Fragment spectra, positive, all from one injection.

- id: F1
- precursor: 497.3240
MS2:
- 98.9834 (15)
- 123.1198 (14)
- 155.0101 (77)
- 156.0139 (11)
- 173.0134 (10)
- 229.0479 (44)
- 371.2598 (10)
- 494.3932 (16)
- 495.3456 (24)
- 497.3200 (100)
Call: Tentative composition C24H50O8P+. This scan alone may not settle the call. tR 553 s.

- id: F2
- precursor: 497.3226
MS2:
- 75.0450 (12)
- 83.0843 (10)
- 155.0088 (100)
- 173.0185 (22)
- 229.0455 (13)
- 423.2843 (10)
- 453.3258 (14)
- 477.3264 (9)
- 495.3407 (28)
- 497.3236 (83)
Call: A weak lead: LPG O-18:1, C24H49O8P, [M+H]+. Confidence 0.58. tR 554 s.
Assigned peaks: m/z 83.0843 C6H11+ | m/z 155.0088 C3H8O5P+ | m/z 229.0455 C6H14O7P+ | m/z 423.2843 C21H44O6P+ (C3H6O2 lost) | m/z 497.3236 C24H50O8P+ (precursor)

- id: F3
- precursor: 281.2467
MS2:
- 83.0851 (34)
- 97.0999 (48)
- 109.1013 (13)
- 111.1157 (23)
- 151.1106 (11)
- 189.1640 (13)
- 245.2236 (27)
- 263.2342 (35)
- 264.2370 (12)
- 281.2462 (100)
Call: The ion is C18H33O2+. tR 558 s.

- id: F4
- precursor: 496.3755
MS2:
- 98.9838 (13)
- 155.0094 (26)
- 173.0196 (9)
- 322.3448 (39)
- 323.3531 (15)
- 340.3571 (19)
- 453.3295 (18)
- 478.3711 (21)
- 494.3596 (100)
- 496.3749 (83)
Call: The ion is C25H55NO6P+. Confidence 0.99. tR 558 s.
Assigned peaks: m/z 98.9838 H4O4P+ | m/z 155.0094 C3H8O5P+ | m/z 173.0196 C3H10O6P+ | m/z 322.3448 C22H44N+ | m/z 340.3571 C22H46NO+ | m/z 453.3295 C23H50O6P+ (C2H5N lost) | m/z 496.3749 C25H55NO6P+ (precursor)

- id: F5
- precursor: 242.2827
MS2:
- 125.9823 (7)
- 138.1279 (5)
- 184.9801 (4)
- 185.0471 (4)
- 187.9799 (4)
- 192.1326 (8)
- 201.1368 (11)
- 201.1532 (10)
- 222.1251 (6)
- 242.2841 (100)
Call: The ion is C16H36N+. This scan alone may not settle the call. tR 559 s.

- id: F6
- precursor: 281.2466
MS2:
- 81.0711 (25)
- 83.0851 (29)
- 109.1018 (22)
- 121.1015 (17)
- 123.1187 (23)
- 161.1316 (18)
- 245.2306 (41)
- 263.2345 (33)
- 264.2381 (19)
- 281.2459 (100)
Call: The ion is C18H33O2+. tR 559 s.

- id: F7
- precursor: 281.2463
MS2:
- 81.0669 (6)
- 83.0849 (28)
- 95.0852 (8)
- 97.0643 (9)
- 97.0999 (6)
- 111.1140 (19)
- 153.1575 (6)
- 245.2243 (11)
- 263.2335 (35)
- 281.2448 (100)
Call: The ion is C18H33O2+. tR 560 s.

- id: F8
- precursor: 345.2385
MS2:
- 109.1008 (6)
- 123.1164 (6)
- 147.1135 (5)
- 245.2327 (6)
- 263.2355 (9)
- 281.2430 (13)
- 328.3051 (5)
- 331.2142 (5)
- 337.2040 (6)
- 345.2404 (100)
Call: Tentative composition C20H34NaO3+. tR 561 s.

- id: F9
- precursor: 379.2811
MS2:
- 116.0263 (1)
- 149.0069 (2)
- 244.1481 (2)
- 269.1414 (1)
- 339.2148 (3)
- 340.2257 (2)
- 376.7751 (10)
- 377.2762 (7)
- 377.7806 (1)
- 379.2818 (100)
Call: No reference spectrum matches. No formula scored well. tR 563 s.

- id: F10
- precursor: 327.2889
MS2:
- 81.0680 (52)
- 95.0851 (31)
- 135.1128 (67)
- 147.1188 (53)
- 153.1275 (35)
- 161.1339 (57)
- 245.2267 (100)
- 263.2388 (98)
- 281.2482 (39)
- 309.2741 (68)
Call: The ion is C20H39O3+. Some main peaks are unassigned, so the spectrum may be mixed. tR 564 s.

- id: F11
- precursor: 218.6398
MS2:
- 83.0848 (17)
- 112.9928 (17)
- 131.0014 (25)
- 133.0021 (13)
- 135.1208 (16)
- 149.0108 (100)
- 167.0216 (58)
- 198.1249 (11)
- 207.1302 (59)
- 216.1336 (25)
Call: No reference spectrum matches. No formula scored well. tR 564 s.

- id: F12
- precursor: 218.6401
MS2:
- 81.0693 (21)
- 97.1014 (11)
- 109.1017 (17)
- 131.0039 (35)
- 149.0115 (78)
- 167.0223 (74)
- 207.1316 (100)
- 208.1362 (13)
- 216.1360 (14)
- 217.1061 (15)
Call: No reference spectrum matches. No formula scored well. tR 565 s.

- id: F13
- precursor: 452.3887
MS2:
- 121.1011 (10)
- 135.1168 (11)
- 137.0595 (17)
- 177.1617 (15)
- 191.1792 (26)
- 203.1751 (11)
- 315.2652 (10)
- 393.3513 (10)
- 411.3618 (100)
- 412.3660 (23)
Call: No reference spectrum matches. Formula candidates: C31H50NO+ (61% of fragment height). Small ions: 135.1168 C10H15+, 121.1011 C9H13+. tR 569 s.

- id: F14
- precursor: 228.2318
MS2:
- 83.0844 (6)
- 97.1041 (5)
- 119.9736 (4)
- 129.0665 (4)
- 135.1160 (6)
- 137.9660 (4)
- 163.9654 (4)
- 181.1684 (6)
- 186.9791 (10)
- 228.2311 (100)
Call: Tentative composition C14H30NO+. tR 569 s.

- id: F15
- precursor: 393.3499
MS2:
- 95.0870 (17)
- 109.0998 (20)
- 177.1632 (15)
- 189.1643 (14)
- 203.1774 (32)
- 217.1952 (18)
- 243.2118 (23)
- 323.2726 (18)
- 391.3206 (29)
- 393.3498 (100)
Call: Tentative composition C29H45+. May be an in-source fragment. tR 569 s.

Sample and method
Source: Mus musculus
Mass spectrometer: maXis
Preparation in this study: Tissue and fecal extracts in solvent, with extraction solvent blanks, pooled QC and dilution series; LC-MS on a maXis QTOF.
Run details: material: feces; treatment: control with PIC
Data set: CalTech murine model autism study
